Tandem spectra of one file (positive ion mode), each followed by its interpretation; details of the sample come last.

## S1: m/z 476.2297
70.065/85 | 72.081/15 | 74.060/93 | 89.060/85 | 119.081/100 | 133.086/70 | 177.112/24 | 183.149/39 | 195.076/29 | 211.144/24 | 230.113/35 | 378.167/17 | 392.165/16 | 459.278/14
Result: By mass alone: 133.086 C6H13O3+, 119.081 C4H11N2O2+, 89.060 C4H9O2+, 74.060 C3H8NO+, 72.081 C4H10N+, 70.065 C4H8N+. Often a marker: 133.086 (polyethylene glycol unit), 89.060 (polyethylene glycol unit), 70.065 (proline immonium); isomers are possible. RT 573 s.

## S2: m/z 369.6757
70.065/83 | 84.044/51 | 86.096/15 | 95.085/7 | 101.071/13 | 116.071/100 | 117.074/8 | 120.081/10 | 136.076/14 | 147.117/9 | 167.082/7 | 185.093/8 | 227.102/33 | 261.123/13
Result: By mass alone: 167.082 C8H11N2O2+, 147.117 C11H15+, 136.076 C8H10NO+, 120.081 C8H10N+, 116.071 C5H10NO2+, 101.071 C4H9N2O+, 95.085 C7H11+, 86.096 C5H12N+, 84.044 C4H6NO+, 70.065 C4H8N+. Often a marker: 84.044 (glutamate or glutamine fragment), 70.065 (proline immonium); isomers are possible. RT 574 s.

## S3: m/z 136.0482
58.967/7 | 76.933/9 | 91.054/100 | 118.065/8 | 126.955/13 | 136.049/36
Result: No confident match or formula. RT 576 s.

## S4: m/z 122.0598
56.965/20 | 62.929/12 | 79.018/35 (C5H3O+ (C2H5N lost)) | 79.054/52 (C6H7+ (HNCO lost)) | 80.931/17 | 88.023/75 | 92.082/8 | 94.065/9 (C6H8N+ (CO lost)) | 97.008/16 | 99.003/7 | 105.034/71 (C7H5O+ (NH3 lost)) | 109.047/5 | 116.967/9 | 122.060/100 (C7H8NO+ precursor)
Result: Composition C7H8NO+; not identified further. (p = 1.00). RT 576 s.
Possible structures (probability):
- Benzamide, NC(=O)c1ccccc1 as [M+H]+ 35%
- 4-azatricyclo[3.3.0.02,8]oct-6-en-3-one, O=C1NC2C=CC3C1C23 as [M+H]+ 17%
- Gabaculine, NC1C=CC=C(C(=O)O)C1 as [M+H-H2O]+ 4%
- other 44%

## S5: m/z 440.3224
70.065/24 (C4H8N+) | 86.097/7 (C5H12N+) | 183.149/34 (C10H19N2O+) | 185.165/11 (C10H21N2O+) | 211.144/34 (C11H19N2O2+) | 213.160/6 (C11H21N2O2+) | 228.170/100 (C11H22N3O2+)
Result: Ion formula probably C22H42N5O4+. (p = 0.81). RT 580 s.

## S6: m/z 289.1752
60.045/14 (C2H6NO+) | 85.040/65 (C3H5N2O+) | 87.056/23 (C3H7N2O+) | 97.101/11 (C7H13+) | 125.096/21 (C8H13O+) | 133.102/8 (C10H13+) | 161.097/7 (C11H13O+) | 173.117/12 (C9H17O3+) | 189.112/17 (C9H17O4+) | 196.133/30 (C11H18NO2+ (C2H7NO3 lost)) | 214.144/14 (C11H20NO3+ (C2H5NO2 lost)) | 239.138/9 (C12H19N2O3+ (CH6O2 lost)) | 257.150/10 (C12H21N2O4+ (CH4O lost)) | 289.175/100 (C13H25N2O5+ precursor)
Result: C13H25N2O5+; most likely C13H24N2O5 as [M+H]+. No structure assigned. This scan alone may not settle the call. (p = 0.79). RT 582 s.

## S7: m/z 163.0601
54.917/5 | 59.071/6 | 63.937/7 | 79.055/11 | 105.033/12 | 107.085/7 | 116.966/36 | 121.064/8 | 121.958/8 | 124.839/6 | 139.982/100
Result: Ion formula probably C6H11O5+. Another ion of the same compound would help confirm this. Some main peaks are unassigned, so the spectrum may be mixed. RT 584 s.

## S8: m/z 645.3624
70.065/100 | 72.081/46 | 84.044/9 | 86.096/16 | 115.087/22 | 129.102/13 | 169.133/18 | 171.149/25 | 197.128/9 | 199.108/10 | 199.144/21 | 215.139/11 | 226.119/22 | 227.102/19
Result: By mass alone: 171.149 C9H19N2O+, 169.133 C9H17N2O+, 129.102 C6H13N2O+, 115.087 C5H11N2O+, 86.096 C5H12N+, 84.044 C4H6NO+, 72.081 C4H10N+, 70.065 C4H8N+. Often a marker: 86.096 (leucine or isoleucine immonium), 70.065 (proline immonium); isomers are possible. RT 587 s.

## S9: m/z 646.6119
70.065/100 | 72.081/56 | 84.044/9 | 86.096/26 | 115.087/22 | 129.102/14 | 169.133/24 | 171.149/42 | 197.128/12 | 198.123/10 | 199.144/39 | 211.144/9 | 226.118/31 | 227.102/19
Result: By mass alone: 171.149 C9H19N2O+, 169.133 C9H17N2O+, 129.102 C6H13N2O+, 115.087 C5H11N2O+, 86.096 C5H12N+, 84.044 C4H6NO+, 72.081 C4H10N+, 70.065 C4H8N+. Often a marker: 86.096 (leucine or isoleucine immonium), 70.065 (proline immonium); isomers are possible. RT 589 s.

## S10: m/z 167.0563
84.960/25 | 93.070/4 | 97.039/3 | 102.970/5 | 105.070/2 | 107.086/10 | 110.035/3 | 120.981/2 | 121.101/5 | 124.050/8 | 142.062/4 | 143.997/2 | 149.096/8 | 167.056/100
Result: C6H7N4O2+; most likely C6H6N4O2 as [M+H]+. No structure assigned. RT 592 s.

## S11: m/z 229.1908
100.112/58 (C6H14N+) | 156.138/48 (C9H18NO+ (piece *CCCCCCNC(=O)CC)) | 173.165/100 (C9H21N2O+ (piece *NCCCCCCNC(=O)CC)) | 211.180/7 (C12H23N2O+ (H2O lost)) | 229.191/52 (C12H25N2O2+ precursor)
Result: Likely N-[6-(propanoylamino)hexyl]propanamide, CCC(=O)NCCCCCCNC(=O)CC (C12H24N2O2, [M+H]+). Class: Carboxylic acids and derivatives. (p = 0.74). RT 602 s.
Possible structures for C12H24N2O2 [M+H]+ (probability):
- N-[6-(propanoylamino)hexyl]propanamide, CCC(=O)NCCCCCCNC(=O)CC 74%
- other 26%

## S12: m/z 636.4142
70.065/25 | 86.096/12 | 89.060/100 (C4H9O2+) | 133.086/77 (C6H13O3+) | 177.112/27 (C8H17O4+) | 183.149/29 | 211.144/41 | 282.181/29 | 299.208/13 | 313.187/13 (C13H29O8+) | 410.240/52 | 523.322/16 | 591.358/11 (C26H55O14+ (C2H7N lost)) | 636.414/35 (C28H62NO14+ precursor)
Result: Ion formula probably C28H62NO14+. This scan alone may not settle the call. (p = 0.88). RT 603 s.

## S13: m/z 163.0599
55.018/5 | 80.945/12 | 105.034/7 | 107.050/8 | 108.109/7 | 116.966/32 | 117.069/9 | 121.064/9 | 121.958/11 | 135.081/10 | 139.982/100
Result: Ion formula probably C6H11O5+. Another ion of the same compound would help confirm this. Some main peaks are unassigned, so the spectrum may be mixed. RT 609 s.

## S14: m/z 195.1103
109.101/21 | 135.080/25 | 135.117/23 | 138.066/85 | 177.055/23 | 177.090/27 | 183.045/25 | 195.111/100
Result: Composition C8H16N2NaO2+; not identified further. Another ion of the same compound would help confirm this. RT 611 s.

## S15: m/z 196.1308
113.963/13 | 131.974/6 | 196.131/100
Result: Ion formula probably C9H19NNaO2+. Another ion of the same compound would help confirm this. RT 613 s.

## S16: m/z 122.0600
56.965/13 | 79.018/21 (C5H3O+ (C2H5N lost)) | 79.054/47 (C6H7+ (HNCO lost)) | 80.931/13 | 82.101/4 | 88.023/18 | 94.065/8 (C6H8N+ (CO lost)) | 95.060/5 | 97.008/24 | 98.942/9 | 98.985/5 | 105.034/71 (C7H5O+ (NH3 lost)) | 122.060/100 (C7H8NO+ precursor)
Result: [M+H]+ of C7H7NO; a weak lead is Benzamide, NC(=O)c1ccccc1 or something close to it. (p = 0.61). RT 615 s.
Possible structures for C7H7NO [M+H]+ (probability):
- Benzamide, NC(=O)c1ccccc1 30%
- 4-azatricyclo[3.3.0.02,8]oct-6-en-3-one, O=C1NC2C=CC3C1C23 17%
- 2-azabicyclo[2.2.2]octa-5,7-dien-3-one, O=C1NC2C=CC1C=C2 7%
- 5-isocyanatocyclohexa-1,3-diene, O=C=NC1C=CC=CC1 3%
- other 43%

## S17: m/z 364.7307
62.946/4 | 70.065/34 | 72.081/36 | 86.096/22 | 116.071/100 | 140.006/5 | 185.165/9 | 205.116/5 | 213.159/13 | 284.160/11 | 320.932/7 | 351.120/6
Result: By mass alone: 116.071 C5H10NO2+, 86.096 C5H12N+, 72.081 C4H10N+, 70.065 C4H8N+. Often a marker: 86.096 (leucine or isoleucine immonium), 70.065 (proline immonium); isomers are possible. RT 622 s.

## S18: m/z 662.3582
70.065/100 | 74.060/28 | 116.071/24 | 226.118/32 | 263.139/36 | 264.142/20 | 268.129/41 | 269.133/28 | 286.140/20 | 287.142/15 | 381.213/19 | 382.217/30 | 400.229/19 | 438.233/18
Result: By mass alone: 116.071 C5H10NO2+, 74.060 C3H8NO+, 70.065 C4H8N+. Often a marker: 70.065 (proline immonium); isomers are possible. RT 633 s.

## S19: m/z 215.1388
70.065/100 (C4H8N+) | 72.081/12 (C4H10N+) | 74.097/14 (C4H12N+) | 215.139/50 (C10H19N2O3+ precursor)
Result: [M+H]+ of C10H18N2O3; a weak lead is H-Pro-Val-OH, CC(C)C(NC(=O)C1CCCN1)C(=O)O or something close to it. (p = 0.53). RT 636 s.
Possible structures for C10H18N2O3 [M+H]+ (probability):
- H-Pro-Val-OH, CC(C)C(NC(=O)C1CCCN1)C(=O)O 38%
- other 62%

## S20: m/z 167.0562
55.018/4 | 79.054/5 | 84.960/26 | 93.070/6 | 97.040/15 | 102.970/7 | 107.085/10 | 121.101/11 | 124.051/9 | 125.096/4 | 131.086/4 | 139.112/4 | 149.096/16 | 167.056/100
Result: Ion formula probably C6H7N4O2+. RT 643 s.

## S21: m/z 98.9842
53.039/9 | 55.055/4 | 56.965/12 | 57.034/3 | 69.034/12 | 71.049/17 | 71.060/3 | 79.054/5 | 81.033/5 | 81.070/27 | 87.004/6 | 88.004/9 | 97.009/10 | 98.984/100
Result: Not annotated. RT 650 s.

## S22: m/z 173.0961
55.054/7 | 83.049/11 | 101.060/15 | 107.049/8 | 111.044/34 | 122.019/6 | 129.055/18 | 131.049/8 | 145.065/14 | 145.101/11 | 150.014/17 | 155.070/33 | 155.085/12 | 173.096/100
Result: Ion formula probably C12H13O+. RT 661 s.

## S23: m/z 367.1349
57.070/6 (C4H9+) | 122.027/11 (C3H8NO2S+) | 127.112/6 (C8H15O+) | 151.983/12 (C3H6NO2S2+) | 153.999/7 (C3H8NO2S2+) | 177.999/4 (C5H8NO2S2+) | 195.025/5 (C5H11N2O2S2+) | 241.031/48 (C6H13N2O4S2+) | 246.090/4 | 246.116/100 (C11H20NO3S+) | 248.131/15 (C11H22NO3S+) | 349.200/9 | 367.135/8 (C14H27N2O5S2+ precursor)
Result: Tentatively CCCCCCCC(=O)NC(CSSCC(N)C(=O)O)C(=O)O (C14H26N2O5S2, [M+H]+). Class: Carboxylic acids and derivatives. (p = 0.54). RT 676 s.
Possible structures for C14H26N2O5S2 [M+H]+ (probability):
- CCCCCCCC(=O)NC(CSSCC(N)C(=O)O)C(=O)O 54%
- CCCCCCCC(=O)OC(=O)C(N)CSSCC(N)C(=O)O 9%
- other 37%

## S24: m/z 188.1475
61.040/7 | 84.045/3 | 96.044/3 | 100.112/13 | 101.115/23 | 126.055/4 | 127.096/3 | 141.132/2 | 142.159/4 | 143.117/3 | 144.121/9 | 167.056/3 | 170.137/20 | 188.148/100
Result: Composition C9H19N2O2+; not identified further. The selected precursor is its M+1 isotope peak. RT 678 s.

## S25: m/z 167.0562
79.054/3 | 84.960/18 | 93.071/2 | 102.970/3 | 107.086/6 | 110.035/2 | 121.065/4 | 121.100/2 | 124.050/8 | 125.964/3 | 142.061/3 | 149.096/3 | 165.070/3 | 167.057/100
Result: C6H7N4O2+; most likely C6H6N4O2 as [M+H]+. No structure assigned. RT 690 s.

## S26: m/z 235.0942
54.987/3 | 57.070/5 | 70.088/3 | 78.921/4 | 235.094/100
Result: Ion formula probably C11H16NaO4+. This scan alone may not settle the call. RT 697 s.

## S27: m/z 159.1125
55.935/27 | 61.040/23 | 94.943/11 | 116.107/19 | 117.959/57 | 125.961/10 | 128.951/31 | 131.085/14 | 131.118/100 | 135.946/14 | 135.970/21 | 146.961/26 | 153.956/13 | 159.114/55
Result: Mass differences fit CO to 131.118, HNCO to 116.107. By mass alone: 131.118 C6H15N2O+, 116.107 C6H14NO+. RT 705 s.

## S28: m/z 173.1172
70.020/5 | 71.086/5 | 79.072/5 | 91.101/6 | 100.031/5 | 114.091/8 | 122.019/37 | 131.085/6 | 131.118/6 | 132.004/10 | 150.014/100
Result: Ion formula probably C9H17O3+. The call may need more than this one scan. Some main peaks are unassigned, so the spectrum may be mixed. RT 720 s.

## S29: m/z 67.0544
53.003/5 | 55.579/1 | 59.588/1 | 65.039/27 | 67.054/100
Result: Ion formula probably C5H7+. Possibly formed in the source. RT 721 s.

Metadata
Organism or sample type: Homo sapiens
Material: breast milk
Method: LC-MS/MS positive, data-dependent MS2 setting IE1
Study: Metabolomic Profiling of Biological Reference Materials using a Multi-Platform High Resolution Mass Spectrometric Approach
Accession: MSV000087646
